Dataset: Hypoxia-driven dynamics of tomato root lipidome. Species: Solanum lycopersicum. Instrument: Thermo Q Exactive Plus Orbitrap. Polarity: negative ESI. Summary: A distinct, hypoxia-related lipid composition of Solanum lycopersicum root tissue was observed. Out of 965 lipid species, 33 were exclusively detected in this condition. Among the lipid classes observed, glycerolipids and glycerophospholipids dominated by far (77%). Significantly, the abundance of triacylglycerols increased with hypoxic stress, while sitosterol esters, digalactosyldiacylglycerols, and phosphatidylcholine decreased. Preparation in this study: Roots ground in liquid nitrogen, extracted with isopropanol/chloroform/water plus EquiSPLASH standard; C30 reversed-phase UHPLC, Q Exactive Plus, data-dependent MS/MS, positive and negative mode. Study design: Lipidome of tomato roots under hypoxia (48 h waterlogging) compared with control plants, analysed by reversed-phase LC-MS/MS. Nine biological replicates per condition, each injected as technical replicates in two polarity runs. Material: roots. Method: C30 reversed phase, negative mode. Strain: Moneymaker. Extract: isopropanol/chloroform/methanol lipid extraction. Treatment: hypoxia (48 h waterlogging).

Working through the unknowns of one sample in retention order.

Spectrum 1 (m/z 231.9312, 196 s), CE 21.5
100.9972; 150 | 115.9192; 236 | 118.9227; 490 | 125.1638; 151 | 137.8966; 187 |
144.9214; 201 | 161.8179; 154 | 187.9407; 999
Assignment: Reads as inorganic or metal-containing ion.

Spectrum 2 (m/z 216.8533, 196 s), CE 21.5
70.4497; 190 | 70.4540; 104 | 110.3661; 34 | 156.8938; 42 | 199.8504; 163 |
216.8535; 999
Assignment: Reads as inorganic or metal-containing ion. This scan alone may not settle the call.

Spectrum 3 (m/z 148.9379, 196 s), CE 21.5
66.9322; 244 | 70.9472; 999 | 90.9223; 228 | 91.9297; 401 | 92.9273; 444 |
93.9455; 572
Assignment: Reads as inorganic or metal-containing ion. The spectrum may be mixed.

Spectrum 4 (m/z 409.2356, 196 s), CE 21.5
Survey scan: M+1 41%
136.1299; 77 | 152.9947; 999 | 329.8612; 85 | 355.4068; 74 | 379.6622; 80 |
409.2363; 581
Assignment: Tentatively the lipid LPA 16:0 (C19H39O7P, [M-H]-).
Fragment ions: 152.9947 C3H6O5P-; 409.2363 precursor

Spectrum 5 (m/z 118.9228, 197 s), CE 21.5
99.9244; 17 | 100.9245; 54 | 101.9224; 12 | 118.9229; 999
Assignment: Reads as inorganic or metal-containing ion.

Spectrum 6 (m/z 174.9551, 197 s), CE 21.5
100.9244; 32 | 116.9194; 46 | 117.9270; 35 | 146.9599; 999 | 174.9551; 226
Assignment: Reads as inorganic or metal-containing ion.

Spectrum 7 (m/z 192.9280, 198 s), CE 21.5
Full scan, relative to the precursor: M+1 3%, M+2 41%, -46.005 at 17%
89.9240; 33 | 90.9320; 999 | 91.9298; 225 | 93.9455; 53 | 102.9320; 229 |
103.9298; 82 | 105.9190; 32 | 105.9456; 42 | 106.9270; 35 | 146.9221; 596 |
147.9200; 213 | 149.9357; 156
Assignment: Reads as inorganic or metal-containing ion.

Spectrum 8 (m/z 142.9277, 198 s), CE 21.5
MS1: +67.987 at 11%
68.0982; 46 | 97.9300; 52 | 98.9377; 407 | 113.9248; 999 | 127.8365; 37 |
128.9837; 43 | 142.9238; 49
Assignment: Reads as inorganic or metal-containing ion. This scan alone may not settle the call.

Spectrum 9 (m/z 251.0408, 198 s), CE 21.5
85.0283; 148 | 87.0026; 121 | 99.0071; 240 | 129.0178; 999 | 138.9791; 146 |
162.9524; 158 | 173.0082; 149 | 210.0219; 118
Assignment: The ion is C8H11O9-. Much of the strong signal is not assigned to this ion.

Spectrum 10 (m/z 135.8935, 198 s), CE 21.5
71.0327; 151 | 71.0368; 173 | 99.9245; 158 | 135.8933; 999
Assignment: Reads as inorganic or metal-containing ion. This scan alone may not settle the call.

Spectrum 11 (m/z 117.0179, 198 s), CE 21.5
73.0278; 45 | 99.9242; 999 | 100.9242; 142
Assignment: Reads as inorganic or metal-containing ion. The spectrum may be mixed.

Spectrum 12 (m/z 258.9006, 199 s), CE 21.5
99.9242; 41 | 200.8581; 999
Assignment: Reads as inorganic or metal-containing ion. This scan alone may not settle the call.

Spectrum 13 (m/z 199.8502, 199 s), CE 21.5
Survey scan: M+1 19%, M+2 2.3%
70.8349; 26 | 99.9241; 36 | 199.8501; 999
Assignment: Reads as inorganic or metal-containing ion. This scan alone may not settle the call.

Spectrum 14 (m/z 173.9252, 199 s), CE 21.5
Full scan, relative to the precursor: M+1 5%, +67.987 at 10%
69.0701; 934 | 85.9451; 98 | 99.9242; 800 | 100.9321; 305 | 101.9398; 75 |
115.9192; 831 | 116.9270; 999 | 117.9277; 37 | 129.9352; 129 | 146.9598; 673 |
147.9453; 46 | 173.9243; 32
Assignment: Reads as inorganic or metal-containing ion.

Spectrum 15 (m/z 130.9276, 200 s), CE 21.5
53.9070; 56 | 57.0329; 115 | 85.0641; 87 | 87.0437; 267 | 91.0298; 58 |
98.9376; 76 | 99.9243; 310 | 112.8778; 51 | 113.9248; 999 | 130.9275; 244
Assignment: Reads as inorganic or metal-containing ion.

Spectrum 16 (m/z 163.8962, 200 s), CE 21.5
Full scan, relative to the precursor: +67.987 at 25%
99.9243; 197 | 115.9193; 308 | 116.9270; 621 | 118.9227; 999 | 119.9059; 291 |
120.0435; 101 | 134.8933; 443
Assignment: Reads as inorganic or metal-containing ion.
